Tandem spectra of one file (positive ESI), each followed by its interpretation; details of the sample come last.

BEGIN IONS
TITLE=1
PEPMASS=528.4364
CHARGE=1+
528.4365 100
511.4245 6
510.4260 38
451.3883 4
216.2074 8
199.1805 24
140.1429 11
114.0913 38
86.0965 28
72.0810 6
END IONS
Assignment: Likely formula C29H57N3O5 ([M+H]+, ion C29H58N3O5+). Confidence 0.75. Observed at 4.4 min.
Fragment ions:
m/z 528.4365 precursor
m/z 510.4260 C29H56N3O4+ (loss of H2O)
m/z 451.3883 C27H51N2O3+ (loss of C2H7NO2)
m/z 216.2074 C11H26N3O+
m/z 199.1805 C11H23N2O+
m/z 140.1429 C9H18N+
m/z 114.0913 C6H12NO+
m/z 86.0965 C5H12N+
m/z 72.0810 C4H10N+

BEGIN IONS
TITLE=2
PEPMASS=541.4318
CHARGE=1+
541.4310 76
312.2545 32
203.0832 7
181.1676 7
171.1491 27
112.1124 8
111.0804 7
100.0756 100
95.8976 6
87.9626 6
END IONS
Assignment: Low-mass fragments fit 171.1491 C9H19N2O+, 112.1124 C7H14N+, 111.0804 C7H11O+, 100.0756 C5H10NO+. Observed at 4.6 min.

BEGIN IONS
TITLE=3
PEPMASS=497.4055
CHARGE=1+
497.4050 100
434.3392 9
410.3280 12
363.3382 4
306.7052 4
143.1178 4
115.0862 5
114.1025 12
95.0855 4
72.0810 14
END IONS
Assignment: Low-mass fragments fit 143.1178 C7H15N2O+, 115.0862 C5H11N2O+, 114.1025 C5H12N3+, 95.0855 C7H11+, 72.0810 C4H10N+. Formula candidates: C27H53N4O4+ (score 0.10, explains 74%). Observed at 4.7 min.

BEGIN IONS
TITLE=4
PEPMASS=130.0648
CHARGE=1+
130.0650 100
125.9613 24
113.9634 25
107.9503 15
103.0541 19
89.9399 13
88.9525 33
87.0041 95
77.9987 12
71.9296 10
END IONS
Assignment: Tentative composition C9H8N+. Possibly formed in the source. Some main peaks are unassigned, so the spectrum may be mixed. Observed at 4.7 min.

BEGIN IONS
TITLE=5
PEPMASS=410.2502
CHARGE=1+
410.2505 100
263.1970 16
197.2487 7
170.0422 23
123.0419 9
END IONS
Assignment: Tentative composition C20H37NNaO6+. This ion alone may not settle the call. Confidence 0.61. Observed at 5.4 min.
Fragment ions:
m/z 410.2505 precursor
m/z 170.0422 C5H9NNaO4+
m/z 123.0419 C5H8NaO2+

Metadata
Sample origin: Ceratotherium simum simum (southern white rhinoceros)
Acquired on: Q Exactive
Preparation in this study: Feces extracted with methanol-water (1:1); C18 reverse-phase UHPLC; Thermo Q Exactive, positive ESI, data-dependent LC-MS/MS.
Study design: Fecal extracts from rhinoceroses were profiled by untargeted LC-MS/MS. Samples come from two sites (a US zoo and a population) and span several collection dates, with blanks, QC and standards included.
Sample: health: healthy; material: feces; extract: methanol-water (1:1); sex: female; setting: zoo; latitude and longitude as deposited: 32.88 N, 117.23 W; method: C18 reverse phase, positive ESI, Q Exactive
Dataset: SD Zoo - Rhino fecal samples 2019
